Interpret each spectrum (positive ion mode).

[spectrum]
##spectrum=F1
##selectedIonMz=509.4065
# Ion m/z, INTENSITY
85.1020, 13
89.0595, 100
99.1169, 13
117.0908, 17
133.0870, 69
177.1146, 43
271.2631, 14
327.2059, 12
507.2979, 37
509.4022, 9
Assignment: Ion formula probably C27H57O8+. A better scan would help confirm this. RT 5.2 min.

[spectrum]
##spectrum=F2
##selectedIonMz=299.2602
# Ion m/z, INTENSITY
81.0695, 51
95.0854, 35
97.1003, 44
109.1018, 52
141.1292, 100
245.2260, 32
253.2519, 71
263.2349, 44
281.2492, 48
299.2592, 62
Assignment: Ion C18H35O3+, likely [M+H]+ of C18H34O3; structure open. Estimated probability 0.85. RT 5.2 min.
Peak formulas, by exact mass: m/z 81.0695 C6H9+; m/z 95.0854 C7H11+; m/z 97.1003 C7H13+; m/z 109.1018 C8H13+ (loss of C10H22O3); m/z 245.2260 C18H29+ (loss of 3 H2O); m/z 253.2519 C17H33O+ (loss of CH2O2); m/z 263.2349 C18H31O+ (loss of 2 H2O); m/z 299.2592 precursor
Ranked candidates for C18H34O3 [M+H]+: 25% 10-Oxooctadecanoic acid, CCCCCCCCC(=O)CCCCCCCCC(=O)O; 5% FA 18:1+1O, CCCCCCCCC1OC1CCCCCCCC(=O)O; 70% something else

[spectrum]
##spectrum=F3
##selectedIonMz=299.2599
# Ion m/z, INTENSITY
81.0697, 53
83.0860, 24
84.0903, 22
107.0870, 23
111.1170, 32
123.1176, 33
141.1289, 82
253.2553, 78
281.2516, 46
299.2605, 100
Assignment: Losses from the precursor: CH2O2 to 253.2553. Low-mass fragments fit 123.1176 C9H15+, 111.1170 C8H15+, 83.0860 C6H11+, 81.0697 C6H9+. RT 5.2 min.

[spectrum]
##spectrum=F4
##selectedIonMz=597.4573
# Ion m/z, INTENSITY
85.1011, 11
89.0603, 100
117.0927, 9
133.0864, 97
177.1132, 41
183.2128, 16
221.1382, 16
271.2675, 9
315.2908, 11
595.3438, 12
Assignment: Ion C31H65O10+, likely [M+H]+ of C31H64O10; structure open. Likely class: Organooxygen compounds. A better scan would help confirm this. Estimated probability 0.91. RT 5.1 min.
Peak formulas, by exact mass: m/z 85.1011 C6H13+; m/z 89.0603 C4H9O2+; m/z 133.0864 C6H13O3+; m/z 221.1382 C10H21O5+; m/z 315.2908 C19H39O3+
Ranked candidates for C31H64O10 [M+H]+: 23% CCCCCCCCCCCCCOCCOCCOCCOCCOCCOCCOCCOCCOCCO; 4% CC(C)CCCCCCCCCCOCCOCCOCCOCCOCCOCCOCCOCCOCCO; 3% CCCCCCCCCCC(C)COCCOCCOCCOCCOCCOCCOCCOCCOCCO; 70% something else

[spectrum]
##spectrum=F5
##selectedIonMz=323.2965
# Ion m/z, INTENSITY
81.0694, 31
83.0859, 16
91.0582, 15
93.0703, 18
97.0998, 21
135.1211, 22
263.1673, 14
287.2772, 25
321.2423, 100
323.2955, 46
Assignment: The ion is C21H39O2+. A better scan would help confirm this. RT 5.2 min.

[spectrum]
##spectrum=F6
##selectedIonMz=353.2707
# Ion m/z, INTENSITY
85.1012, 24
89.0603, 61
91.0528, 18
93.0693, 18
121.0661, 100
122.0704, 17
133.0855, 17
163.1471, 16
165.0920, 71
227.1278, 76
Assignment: Ion formula probably C21H37O4+. A better scan would help confirm this. RT 4.9 min.

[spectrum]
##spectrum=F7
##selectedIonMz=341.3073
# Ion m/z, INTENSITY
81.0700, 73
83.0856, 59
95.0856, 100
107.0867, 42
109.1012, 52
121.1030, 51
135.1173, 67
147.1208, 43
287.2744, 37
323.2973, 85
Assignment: The ion is C21H41O3+. May be an in-source fragment. RT 5.2 min.

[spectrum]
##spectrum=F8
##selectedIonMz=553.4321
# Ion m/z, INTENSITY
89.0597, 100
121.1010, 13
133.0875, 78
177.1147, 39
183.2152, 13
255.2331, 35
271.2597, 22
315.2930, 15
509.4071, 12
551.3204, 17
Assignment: The ion is C29H61O9+. A better scan would help confirm this. RT 5.2 min.

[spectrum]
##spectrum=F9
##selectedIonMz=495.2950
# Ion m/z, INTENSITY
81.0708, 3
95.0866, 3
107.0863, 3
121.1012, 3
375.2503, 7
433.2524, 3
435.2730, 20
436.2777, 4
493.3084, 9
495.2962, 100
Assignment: Losses from the precursor: C2H4O2 to 435.2730. Low-mass fragments fit 121.1012 C9H13+, 107.0863 C8H11+, 81.0708 C6H9+. RT 5.0 min.

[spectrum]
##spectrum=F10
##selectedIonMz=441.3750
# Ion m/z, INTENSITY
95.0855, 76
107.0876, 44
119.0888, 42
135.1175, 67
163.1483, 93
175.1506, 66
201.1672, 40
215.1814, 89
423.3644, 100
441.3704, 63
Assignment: The ion is C30H49O2+. A better scan would help confirm this. RT 5.4 min.

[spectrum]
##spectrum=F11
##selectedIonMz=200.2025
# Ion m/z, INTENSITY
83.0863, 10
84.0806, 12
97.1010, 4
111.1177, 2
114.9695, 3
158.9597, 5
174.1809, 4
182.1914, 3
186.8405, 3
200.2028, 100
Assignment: Losses from the precursor: H2O to 182.1914. Low-mass fragments fit 111.1177 C8H15+, 97.1010 C7H13+, 84.0806 C5H10N+, 83.0863 C6H11+. Often a marker: 84.0806 (lysine or pipecolate immonium); isomers are possible. RT 5.3 min.

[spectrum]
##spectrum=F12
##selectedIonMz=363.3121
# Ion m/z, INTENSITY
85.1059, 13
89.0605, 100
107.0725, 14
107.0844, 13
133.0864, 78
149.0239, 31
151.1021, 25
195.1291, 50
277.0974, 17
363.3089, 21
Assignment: Tentatively 3,6,9,12-Tetraoxatetracosan-1-ol, CCCCCCCCCCCCOCCOCCOCCOCCO or a related isomer (C20H42O5, [M+H]+). Likely class: Organooxygen compounds. Estimated probability 0.58. RT 5.0 min.
Peak formulas, by exact mass: m/z 107.0844 C8H11+; m/z 363.3089 precursor
Ranked candidates for C20H42O5 [M+H]+: 15% 3,6,9,12-Tetraoxatetracosan-1-ol, CCCCCCCCCCCCOCCOCCOCCOCCO; 4% 1-[2-[2-[2-(2-pentoxyethoxy)ethoxy]ethoxy]ethoxy]heptane, CCCCCCCOCCOCCOCCOCCOCCCCC; 81% something else

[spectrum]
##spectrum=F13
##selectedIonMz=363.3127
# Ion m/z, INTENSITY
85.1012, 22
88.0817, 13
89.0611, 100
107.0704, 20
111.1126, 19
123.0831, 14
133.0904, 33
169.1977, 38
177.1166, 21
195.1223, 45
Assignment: Ion formula probably C20H43O5+. A better scan would help confirm this. RT 5.0 min.

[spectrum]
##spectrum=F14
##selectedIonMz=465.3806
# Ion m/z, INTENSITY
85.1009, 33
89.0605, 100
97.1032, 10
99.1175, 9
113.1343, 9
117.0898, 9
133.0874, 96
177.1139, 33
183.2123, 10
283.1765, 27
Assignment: Ion C25H53O7+, likely [M+H]+ of C25H52O7; structure open. A better scan would help confirm this. Estimated probability 0.92. RT 5.3 min.
Peak formulas, by exact mass: m/z 85.1009 C6H13+; m/z 99.1175 C7H15+; m/z 117.0898 C6H13O2+; m/z 283.1765 C12H27O7+ (loss of C13H26)
Ranked candidates for C25H52O7 [M+H]+: 30% CCCCCCCCCCCCCOCCOCCOCCOCCOCCOCCO; 4% CC(C)CCCCCCCCCCOCCOCCOCCOCCOCCOCCO; 66% something else

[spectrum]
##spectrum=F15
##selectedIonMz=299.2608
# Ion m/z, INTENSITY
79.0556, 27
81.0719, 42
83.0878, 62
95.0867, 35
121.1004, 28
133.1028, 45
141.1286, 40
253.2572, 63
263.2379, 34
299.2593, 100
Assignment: Unknown. RT 5.3 min.

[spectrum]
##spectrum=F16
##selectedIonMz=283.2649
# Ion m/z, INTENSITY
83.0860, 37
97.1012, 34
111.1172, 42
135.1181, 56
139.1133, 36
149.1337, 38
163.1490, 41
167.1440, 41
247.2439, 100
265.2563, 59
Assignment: The ion is C18H35O2+. A better scan would help confirm this. RT 5.1 min.

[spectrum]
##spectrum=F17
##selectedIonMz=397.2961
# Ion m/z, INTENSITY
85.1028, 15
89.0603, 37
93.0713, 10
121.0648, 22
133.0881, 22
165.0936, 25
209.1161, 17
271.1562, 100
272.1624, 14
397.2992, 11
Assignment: Ion formula probably C23H41O5+. A better scan would help confirm this. RT 4.9 min.

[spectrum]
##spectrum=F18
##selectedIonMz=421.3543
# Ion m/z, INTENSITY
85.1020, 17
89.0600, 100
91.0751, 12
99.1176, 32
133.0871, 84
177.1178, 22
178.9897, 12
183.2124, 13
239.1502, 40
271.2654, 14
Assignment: The ion is C23H49O6+. A better scan would help confirm this. RT 5.3 min.

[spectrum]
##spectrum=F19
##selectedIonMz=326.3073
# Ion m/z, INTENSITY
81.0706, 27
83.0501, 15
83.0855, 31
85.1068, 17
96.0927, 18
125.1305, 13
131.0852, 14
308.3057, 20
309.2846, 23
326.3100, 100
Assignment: Low-mass fragments fit 83.0855 C6H11+, 81.0706 C6H9+. RT 5.5 min.

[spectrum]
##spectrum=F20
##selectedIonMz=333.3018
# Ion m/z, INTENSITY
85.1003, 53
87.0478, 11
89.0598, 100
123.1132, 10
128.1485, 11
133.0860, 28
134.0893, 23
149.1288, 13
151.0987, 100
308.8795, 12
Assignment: Ion formula probably C19H41O4+. Estimated probability 0.56. RT 5.5 min.
Peak formulas, by exact mass: m/z 85.1003 C6H13+
Ranked candidates for C19H40O4 [M+H]+: 39% 2-[2-(2-tridecoxyethoxy)ethoxy]ethanol, CCCCCCCCCCCCCOCCOCCOCCO; 61% something else

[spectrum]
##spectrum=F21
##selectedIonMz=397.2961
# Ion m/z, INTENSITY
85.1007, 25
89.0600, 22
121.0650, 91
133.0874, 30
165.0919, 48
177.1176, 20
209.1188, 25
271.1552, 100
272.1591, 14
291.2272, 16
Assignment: Ion C23H41O5+, likely [M+H]+ of C23H40O5; structure open. A better scan would help confirm this. Estimated probability 0.76. RT 4.8 min.
Peak formulas, by exact mass: m/z 85.1007 C6H13+; m/z 121.0650 C8H9O+; m/z 165.0919 C10H13O2+; m/z 271.1552 C14H23O5+ (loss of C9H18)
Ranked candidates for C23H40O5 [M+H]+: 27% nonoxynol 4, CCCCCCCCCc1ccc(OCCOCCOCCOCCO)cc1; 8% CC(C)CCCCCCc1ccc(OCCOCCOCCOCCO)cc1; 8% 2-[2-[2-(2-nonoxyethoxy)ethoxy]ethoxy]ethoxybenzene, CCCCCCCCCOCCOCCOCCOCCOc1ccccc1; 3% CCCC(C)(CC(C)C)c1ccc(OCCOCCOCCOCCO)cc1; 3% CCCCCCC(C)(C)c1ccc(OCCOCCOCCOCCO)cc1; 51% something else

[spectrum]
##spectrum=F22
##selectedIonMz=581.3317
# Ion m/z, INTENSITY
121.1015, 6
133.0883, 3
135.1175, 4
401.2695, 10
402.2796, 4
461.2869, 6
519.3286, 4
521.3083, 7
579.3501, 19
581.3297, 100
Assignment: Ion formula probably C31H49O10+. Estimated probability 0.55. RT 4.9 min.
Peak formulas, by exact mass: m/z 121.1015 C9H13+; m/z 135.1175 C10H15+; m/z 401.2695 C25H37O4+ (loss of C6H12O6); m/z 461.2869 C27H41O6+ (loss of C4H8O4); m/z 519.3286 C30H47O7+ (loss of CH2O3); m/z 521.3083 C29H45O8+ (loss of C2H4O2); m/z 581.3297 precursor

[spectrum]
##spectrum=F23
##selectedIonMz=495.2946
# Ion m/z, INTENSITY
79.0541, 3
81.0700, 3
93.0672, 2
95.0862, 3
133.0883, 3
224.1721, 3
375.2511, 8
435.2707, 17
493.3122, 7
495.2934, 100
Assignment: Ion formula probably C25H44NaO8+. A better scan would help confirm this. Estimated probability 0.78. RT 5.0 min.
Peak formulas, by exact mass: m/z 79.0541 C6H7+; m/z 81.0700 C6H9+; m/z 95.0862 C7H11+; m/z 435.2707 C23H40NaO6+ (loss of C2H4O2); m/z 495.2934 precursor

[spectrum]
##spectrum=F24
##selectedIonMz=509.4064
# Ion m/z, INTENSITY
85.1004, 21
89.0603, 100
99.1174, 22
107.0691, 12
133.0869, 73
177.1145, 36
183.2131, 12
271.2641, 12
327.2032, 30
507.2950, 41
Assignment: Ion formula probably C27H57O8+. A better scan would help confirm this. RT 5.2 min.

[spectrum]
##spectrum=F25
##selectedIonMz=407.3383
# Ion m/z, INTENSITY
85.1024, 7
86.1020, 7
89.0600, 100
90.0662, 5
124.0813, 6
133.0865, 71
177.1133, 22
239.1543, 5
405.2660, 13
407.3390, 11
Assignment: Tentatively Laureth-5, CCCCCCCCCCCCOCCOCCOCCOCCOCCO or a related isomer (C22H46O6, [M+H]+). A better scan would help confirm this. Estimated probability 0.54. RT 4.9 min.
Ranked candidates for C22H46O6 [M+H]+: 38% Laureth-5, CCCCCCCCCCCCOCCOCCOCCOCCOCCO; 7% CCCCCCCCC(C)CCOCCOCCOCCOCCOCCO; 4% CCCCCCCCCCC(C)OCCOCCOCCOCCOCCO; 4% CCCCCCCCCC(C)COCCOCCOCCOCCOCCO; 47% something else

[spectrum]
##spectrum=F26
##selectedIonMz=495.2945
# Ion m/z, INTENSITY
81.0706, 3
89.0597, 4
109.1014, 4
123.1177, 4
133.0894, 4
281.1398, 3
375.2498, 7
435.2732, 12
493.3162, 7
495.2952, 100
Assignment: Ion formula probably C25H44NaO8+. A better scan would help confirm this. Estimated probability 0.83. RT 4.9 min.
Peak formulas, by exact mass: m/z 81.0706 C6H9+; m/z 89.0597 C4H9O2+; m/z 109.1014 C8H13+; m/z 123.1177 C9H15+; m/z 281.1398 C15H21O5+; m/z 375.2498 C21H36NaO4+ (loss of C4H8O4); m/z 495.2952 precursor

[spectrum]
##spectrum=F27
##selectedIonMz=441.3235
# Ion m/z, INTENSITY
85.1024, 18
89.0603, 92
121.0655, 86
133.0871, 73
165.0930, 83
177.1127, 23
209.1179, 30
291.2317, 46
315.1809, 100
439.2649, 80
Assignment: Tentatively CCCCCCC(C)(C)c1ccc(OCCOCCOCCOCCOCCO)cc1 or a related isomer (C25H44O6, [M+H]+). Estimated probability 0.51. RT 4.8 min.
Peak formulas, by exact mass: m/z 121.0655 C8H9O+; m/z 209.1179 C12H17O3+; m/z 291.2317 C19H31O2+ (loss of C6H14O4); m/z 315.1809 C16H27O6+ (loss of C9H18)
Ranked candidates for C25H44O6 [M+H]+: 21% CCCCCCC(C)(C)c1ccc(OCCOCCOCCOCCOCCO)cc1; 12% CCCCCCCCCc1ccc(OCCOCCOCCOCCOCCO)cc1; 67% something else

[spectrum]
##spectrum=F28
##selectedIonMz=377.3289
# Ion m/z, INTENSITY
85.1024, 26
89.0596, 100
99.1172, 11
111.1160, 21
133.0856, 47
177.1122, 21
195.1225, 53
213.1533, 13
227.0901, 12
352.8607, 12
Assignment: Ion C21H45O5+, likely [M+H]+ of C21H44O5; structure open. A better scan would help confirm this. Estimated probability 0.74. RT 5.4 min.
Peak formulas, by exact mass: m/z 99.1172 C7H15+; m/z 111.1160 C8H15+; m/z 195.1225 C8H19O5+ (loss of C13H26)
Ranked candidates for C21H44O5 [M+H]+: 28% 2-[2-[2-(2-tridecoxyethoxy)ethoxy]ethoxy]ethanol, CCCCCCCCCCCCCOCCOCCOCCOCCO; 3% 2-[2-[2-[2-(11-methyldodecoxy)ethoxy]ethoxy]ethoxy]ethanol, CC(C)CCCCCCCCCCOCCOCCOCCOCCO; 69% something else

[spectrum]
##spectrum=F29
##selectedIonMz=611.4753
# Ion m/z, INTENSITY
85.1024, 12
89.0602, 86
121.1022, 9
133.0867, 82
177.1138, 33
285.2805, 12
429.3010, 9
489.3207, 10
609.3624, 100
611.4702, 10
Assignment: Low-mass fragments fit 133.0867 C6H13O3+, 89.0602 C4H9O2+. Often a marker: 133.0867 (polyethylene glycol unit), 89.0602 (polyethylene glycol unit); isomers are possible. RT 5.4 min.

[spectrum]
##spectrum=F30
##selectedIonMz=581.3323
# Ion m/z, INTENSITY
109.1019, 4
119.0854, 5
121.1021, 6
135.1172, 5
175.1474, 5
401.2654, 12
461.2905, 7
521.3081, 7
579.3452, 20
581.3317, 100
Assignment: Ion formula probably C31H49O10+. Estimated probability 0.53. RT 4.9 min.
Peak formulas, by exact mass: m/z 109.1019 C8H13+; m/z 119.0854 C9H11+; m/z 121.1021 C9H13+; m/z 135.1172 C10H15+; m/z 175.1474 C13H19+; m/z 401.2654 C25H37O4+ (loss of C6H12O6); m/z 461.2905 C27H41O6+ (loss of C4H8O4); m/z 521.3081 C29H45O8+ (loss of C2H4O2); m/z 581.3317 precursor

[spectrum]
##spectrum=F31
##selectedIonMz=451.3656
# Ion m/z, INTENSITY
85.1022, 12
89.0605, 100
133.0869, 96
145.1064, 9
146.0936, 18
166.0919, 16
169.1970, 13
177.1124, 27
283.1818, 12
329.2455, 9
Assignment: Ion formula probably C24H51O7+. A better scan would help confirm this. RT 4.9 min.

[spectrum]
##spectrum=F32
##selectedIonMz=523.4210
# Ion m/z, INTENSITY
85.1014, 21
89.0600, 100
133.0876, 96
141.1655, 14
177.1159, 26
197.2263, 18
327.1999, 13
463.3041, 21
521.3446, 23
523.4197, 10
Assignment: The ion is C28H59O8+. A better scan would help confirm this. RT 5.6 min.

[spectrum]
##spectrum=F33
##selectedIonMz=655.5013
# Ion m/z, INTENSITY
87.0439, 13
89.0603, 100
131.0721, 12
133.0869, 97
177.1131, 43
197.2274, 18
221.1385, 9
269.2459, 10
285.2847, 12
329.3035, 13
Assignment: Ion C34H71O11+, likely [M+H]+ of C34H70O11; structure open. A better scan would help confirm this. Estimated probability 0.90. RT 5.4 min.
Peak formulas, by exact mass: m/z 87.0439 C4H7O2+; m/z 89.0603 C4H9O2+; m/z 177.1131 C8H17O4+; m/z 221.1385 C10H21O5+; m/z 269.2459 C17H33O2+; m/z 329.3035 C20H41O3+
Ranked candidates for C34H70O11 [M+H]+: 42% CCCCCCCCCCCCCCOCCOCCOCCOCCOCCOCCOCCOCCOCCOCCO; 58% something else

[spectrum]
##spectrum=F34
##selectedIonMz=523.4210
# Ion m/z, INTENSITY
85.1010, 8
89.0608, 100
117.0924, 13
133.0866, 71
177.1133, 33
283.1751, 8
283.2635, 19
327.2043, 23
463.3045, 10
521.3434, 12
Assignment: The ion is C28H59O8+. A better scan would help confirm this. RT 5.5 min.

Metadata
Source: Homo sapiens
Acquired on: maXis
Material: feces (swab extract)
Extract: 90% ethanol
Dataset: AMG 500 09202016
Tags: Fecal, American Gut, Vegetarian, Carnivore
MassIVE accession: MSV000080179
